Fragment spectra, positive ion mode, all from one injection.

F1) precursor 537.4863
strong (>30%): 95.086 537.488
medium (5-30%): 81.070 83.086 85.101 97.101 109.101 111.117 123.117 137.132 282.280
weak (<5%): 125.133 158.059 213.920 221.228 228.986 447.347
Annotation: Low-mass fragments fit 137.132 C10H17+, 125.133 C9H17+, 123.117 C9H15+, 111.117 C8H15+, 109.101 C8H13+, 97.101 C7H13+, 95.086 C7H11+, 85.101 C6H13+, 83.086 C6H11+, 81.070 C6H9+. Eluted at 5.5 min.

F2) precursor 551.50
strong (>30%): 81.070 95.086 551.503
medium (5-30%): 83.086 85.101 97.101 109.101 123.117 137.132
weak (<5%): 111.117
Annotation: Low-mass fragments fit 137.132 C10H17+, 123.117 C9H15+, 111.117 C8H15+, 109.101 C8H13+, 97.101 C7H13+, 95.086 C7H11+, 85.101 C6H13+, 83.086 C6H11+, 81.070 C6H9+. Eluted at 5.5 min.

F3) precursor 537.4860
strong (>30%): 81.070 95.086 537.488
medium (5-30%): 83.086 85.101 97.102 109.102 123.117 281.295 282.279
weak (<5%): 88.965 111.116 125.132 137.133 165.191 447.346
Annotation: Low-mass fragments fit 137.133 C10H17+, 125.132 C9H17+, 123.117 C9H15+, 111.116 C8H15+, 109.102 C8H13+, 97.102 C7H13+, 95.086 C7H11+, 85.101 C6H13+, 83.086 C6H11+, 81.070 C6H9+. Eluted at 5.6 min.

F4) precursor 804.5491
strong (>30%): 86.097 146.982 621.485 745.486
medium (5-30%): 81.070 303.034 780.267 804.547
weak (<5%): 81.890 290.887
Annotation: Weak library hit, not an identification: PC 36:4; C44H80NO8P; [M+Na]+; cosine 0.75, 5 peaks. Low-mass fragments fit 86.097 C5H12N+, 81.070 C6H9+. Eluted at 5.7 min.

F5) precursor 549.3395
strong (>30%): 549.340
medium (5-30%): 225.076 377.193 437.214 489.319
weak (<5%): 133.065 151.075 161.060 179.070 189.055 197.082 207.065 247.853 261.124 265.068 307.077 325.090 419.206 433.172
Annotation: Unknown. Eluted at 5.7 min.

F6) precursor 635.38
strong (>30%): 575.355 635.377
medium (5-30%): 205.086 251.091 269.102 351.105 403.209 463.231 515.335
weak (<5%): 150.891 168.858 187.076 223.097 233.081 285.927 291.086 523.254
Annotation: No annotation. Eluted at 5.7 min.

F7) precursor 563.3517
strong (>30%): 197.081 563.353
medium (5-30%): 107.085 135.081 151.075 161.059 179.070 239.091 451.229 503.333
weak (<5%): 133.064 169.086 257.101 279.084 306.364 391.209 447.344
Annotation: Low-mass fragments fit 135.081 C9H11O+, 107.085 C8H11+. Eluted at 5.9 min.

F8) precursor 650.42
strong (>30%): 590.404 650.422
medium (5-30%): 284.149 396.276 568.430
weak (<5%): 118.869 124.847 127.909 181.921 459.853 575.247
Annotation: No confident match or formula. Eluted at 5.9 min.

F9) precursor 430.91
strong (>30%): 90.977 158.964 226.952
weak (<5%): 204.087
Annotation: Likely inorganic or metal-containing ion. Estimated probability 0.80. Eluted at 6.2 min.

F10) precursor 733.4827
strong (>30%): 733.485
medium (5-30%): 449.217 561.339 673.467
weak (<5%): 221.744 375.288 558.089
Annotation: Ion formula probably C37H73NaO10P+. What was isolated is the M+2 isotope of that ion. Eluted at 6.2 min.

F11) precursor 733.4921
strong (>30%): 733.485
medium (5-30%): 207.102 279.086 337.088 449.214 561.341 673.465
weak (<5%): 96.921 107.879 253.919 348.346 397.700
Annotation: Ion formula probably C37H73NaO10P+. What was isolated is the M+2 isotope of that ion. Eluted at 6.2 min.

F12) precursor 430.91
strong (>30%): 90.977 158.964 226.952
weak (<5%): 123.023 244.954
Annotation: Likely inorganic or metal-containing ion. Estimated probability 0.80. Eluted at 6.2 min.

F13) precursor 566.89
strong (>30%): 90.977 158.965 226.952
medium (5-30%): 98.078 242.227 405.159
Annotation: Likely inorganic or metal-containing ion. Estimated probability 0.80. Eluted at 6.3 min.

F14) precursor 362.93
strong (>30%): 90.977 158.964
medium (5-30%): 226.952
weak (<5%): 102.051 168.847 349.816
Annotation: Reads as salt cluster ion (C2H9O10SNa6+). Estimated probability 0.97. Eluted at 6.3 min.

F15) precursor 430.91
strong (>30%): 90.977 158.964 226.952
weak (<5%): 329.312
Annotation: Likely inorganic or metal-containing ion. Estimated probability 0.80. Eluted at 6.3 min.

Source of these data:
Sample origin: Bacillus subtilis
Mass spectrometer: Q Exactive
Preparation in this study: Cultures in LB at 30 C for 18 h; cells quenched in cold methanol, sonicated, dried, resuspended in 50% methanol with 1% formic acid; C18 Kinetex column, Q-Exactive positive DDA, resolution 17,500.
Medium: LB
Title: Bacilus subtilis fungus interaction II
